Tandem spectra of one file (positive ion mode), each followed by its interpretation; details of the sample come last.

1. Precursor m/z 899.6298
71.074=4.2;86.097=35.7 "C5H12N+";104.107=3.9;125.000=9.7 "C2H6O4P+";146.982=21.6;184.074=100.0;336.247=5.1;574.476=3.8;680.598=18.7 "C38H83NO6P+";681.589=6.2 "C37H82N2O6P+";831.560=3.5;832.585=5.8;840.569=7.0 "C42H83NO13P+ (C3H9N lost)";899.634=18.1 "C45H92N2O13P+ (precursor)"
-> Best ion formula, uncertain: C45H92N2O13P+. Another ion of the same compound would help confirm this. tR 12.7 min.

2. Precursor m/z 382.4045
56.050=1.1 "C3H6N+";57.071=3.4 "C4H9+";71.086=2.5 "C5H11+";74.061=17.8 "C3H8NO+";75.064=0.6;81.070=0.6;85.102=1.4 "C6H13+";91.930=1.2;95.086=0.6;340.393=2.0 "C23H50N+ (C2H2O lost)";382.404=100.0 "C25H52NO+ (precursor)"
-> [M+H]+ of C25H51NO; a weak lead is N-docosyl-N-methylacetamide, CCCCCCCCCCCCCCCCCCCCCCN(C)C(C)=O or something close to it. Class: Carboxylic acids and derivatives. tR 12.7 min.
Possible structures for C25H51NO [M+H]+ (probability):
  69% N-docosyl-N-methylacetamide, CCCCCCCCCCCCCCCCCCCCCCN(C)C(C)=O
  31% other

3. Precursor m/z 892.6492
86.097=16.4 "C5H12N+";125.000=9.3 "C2H6O4P+";184.074=100.0;185.077=4.3;834.602=12.2 "C48H85NO8P+ (C3H6O lost)";835.605=5.3
-> Best ion formula, uncertain: C51H91NO9P+. tR 12.7 min.

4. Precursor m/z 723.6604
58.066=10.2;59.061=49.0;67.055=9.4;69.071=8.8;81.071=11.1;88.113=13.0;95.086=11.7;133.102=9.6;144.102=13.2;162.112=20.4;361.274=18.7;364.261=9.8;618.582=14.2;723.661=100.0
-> Tentative formulas, best first: C44H87N2O5+ (96% of fragment height). Low-mass fragments fit 133.102 C10H13+, 95.086 C7H11+, 88.113 C5H14N+, 81.071 C6H9+, 69.071 C5H9+, 67.055 C5H7+, 59.061 C2H7N2+, 58.066 C3H8N+. tR 12.7 min.

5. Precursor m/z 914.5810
86.097=16.9 "C5H12N+";125.000=9.1 "C2H6O4P+";184.074=100.0;185.077=4.9;855.611=2.7;856.533=11.2 "C49H77O10P+•";857.541=3.3
-> Tentatively the lipid PC 44:10;O2 (C52H84NO10P, [M+H]+). tR 12.7 min.

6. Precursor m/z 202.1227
173.084=1.4;174.091=39.7 "C11H12NO+ (C2H4 lost)";175.095=3.5;202.123=100.0 "C13H16NO+ (precursor)"
-> [M+H]+ of C13H15NO; best candidate, uncertain: 6-ethoxy-2,4-dimethylquinoline, CCOc1ccc2nc(C)cc(C)c2c1. Class: Quinolines and derivatives. tR 12.7 min.
Possible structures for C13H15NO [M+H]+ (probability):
  67% 6-ethoxy-2,4-dimethylquinoline, CCOc1ccc2nc(C)cc(C)c2c1
  33% other

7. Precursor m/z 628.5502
57.071=17.4 "C4H9+";67.055=22.1 "C5H7+";69.071=17.6 "C5H9+";71.086=26.0 "C5H11+";81.071=41.7 "C6H9+";85.102=17.3 "C6H13+";95.086=52.4 "C7H11+";97.102=14.3 "C7H13+";109.102=34.9 "C8H13+";123.117=15.7 "C9H15+";327.253=24.2 "C19H35O4+";341.305=71.0 "C21H41O3+";593.515=100.0 "C37H69O5+ (H2O + NH3 lost)";594.518=23.3
-> Best ion formula, uncertain: C37H74NO6+. tR 12.7 min.

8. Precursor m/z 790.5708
57.034=16.5 "C3H5O+";57.071=39.0 "C4H9+";71.086=55.2 "C5H11+";81.071=15.8 "C6H9+";85.102=34.0 "C6H13+";86.097=79.9 "C5H12N+";91.055=16.0 "C7H7+";95.086=14.1 "C7H11+";146.982=82.1 "C2H5NaO4P+";184.074=41.2;361.274=52.7;607.506=22.1;731.501=40.4 "C41H73NaO7P+ (C3H9N lost)";790.573=100.0 "C44H82NNaO7P+ (precursor)"
-> Tentatively the lipid PC O-36:4 (C44H82NO7P, [M+Na]+). tR 12.8 min.

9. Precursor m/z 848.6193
60.082=7.0 "C3H10N+";71.074=3.1;86.097=38.0 "C5H12N+";91.931=2.3;125.000=5.5 "C2H6O4P+";139.016=25.7 "C3H8O4P+";146.982=5.6;184.074=51.0;185.077=3.6;198.089=100.0 "C6H17NO4P+";199.092=3.5;544.340=2.2;780.550=4.3;848.617=12.9 "C49H87NO8P+ (precursor)"
-> Ion C49H87NO8P+, likely [M+H]+ of C49H86NO8P; structure open. Class: Glycerophospholipids. A better scan would help confirm this. tR 12.8 min.

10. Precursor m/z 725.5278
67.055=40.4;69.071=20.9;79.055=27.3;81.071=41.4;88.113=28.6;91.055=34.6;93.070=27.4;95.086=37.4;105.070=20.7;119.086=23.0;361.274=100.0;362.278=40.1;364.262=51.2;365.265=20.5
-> Probably PE O-36:5, C41H74NO7P, as [M+H]+. The selected precursor is its M+1 isotope peak. tR 12.8 min.

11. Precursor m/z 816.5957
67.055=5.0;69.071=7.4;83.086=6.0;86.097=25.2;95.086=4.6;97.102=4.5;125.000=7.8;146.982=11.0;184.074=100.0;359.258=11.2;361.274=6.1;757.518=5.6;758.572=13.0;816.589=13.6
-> Low-mass fragments fit 86.097 C5H12N+, 83.086 C6H11+, 69.071 C5H9+. tR 12.8 min.

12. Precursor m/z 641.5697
57.071=24.6 "C4H9+";67.055=16.4 "C5H7+";69.071=24.2 "C5H9+";71.086=28.4 "C5H11+";81.071=27.2 "C6H9+";83.086=22.2 "C6H11+";85.102=16.1 "C6H13+";95.086=36.3 "C7H11+";97.102=17.6 "C7H13+";109.102=19.0 "C8H13+";339.290=24.9 "C21H39O3+";341.305=34.7 "C21H41O3+";605.551=100.0 "C39H73O4+ (2 H2O lost)";606.554=37.3
-> Best ion formula, uncertain: C39H77O6+. tR 12.8 min.

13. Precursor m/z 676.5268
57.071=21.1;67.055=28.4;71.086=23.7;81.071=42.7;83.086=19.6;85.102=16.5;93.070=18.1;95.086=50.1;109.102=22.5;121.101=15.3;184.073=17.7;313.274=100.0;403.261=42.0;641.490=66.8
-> Tentative formulas, best first: C37H75NO7P+ (100% of fragment height). The first would be C37H74NO7P as [M+H]+. If C37H75NO7P+: fragment formulas: 641.490 C37H70O6P+, 403.261 C21H40O5P+, 313.274 C19H37O3+, 121.101 C9H13+, 109.102 C8H13+, 95.086 C7H11+, 93.070 C7H9+, 85.102 C6H13+, 83.086 C6H11+, 81.071 C6H9+, 71.086 C5H11+, 67.055 C5H7+, 57.071 C4H9+. Losses from the precursor: H2O + NH3 to 641.490. tR 12.8 min.

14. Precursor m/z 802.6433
60.082=3.0;86.097=14.7 "C5H12N+";104.107=2.0;125.000=7.8 "C2H6O4P+";184.074=100.0;185.077=5.7;744.591=12.1 "C42H83NO7P+ (C2H6N2 lost)";745.591=4.1 "C41H82N2O7P+ (C3H7N lost)"
-> Tentatively the lipid SM 39:3;O3 (C44H85N2O7P, [M+NH4]+). tR 12.9 min.

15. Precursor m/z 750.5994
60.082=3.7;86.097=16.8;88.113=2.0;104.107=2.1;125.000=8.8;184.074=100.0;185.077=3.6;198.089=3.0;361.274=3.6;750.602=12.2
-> Tentative formulas, best first: C41H85NO8P+ (92% of fragment height). The first would be C41H84NO8P as [M+H]+. If C41H85NO8P+: assigned ions: 125.000 C2H6O4P+, 86.097 C5H12N+. tR 12.9 min.

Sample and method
Source: Homo sapiens
Mass spectrometer: Q-Exactive
Preparation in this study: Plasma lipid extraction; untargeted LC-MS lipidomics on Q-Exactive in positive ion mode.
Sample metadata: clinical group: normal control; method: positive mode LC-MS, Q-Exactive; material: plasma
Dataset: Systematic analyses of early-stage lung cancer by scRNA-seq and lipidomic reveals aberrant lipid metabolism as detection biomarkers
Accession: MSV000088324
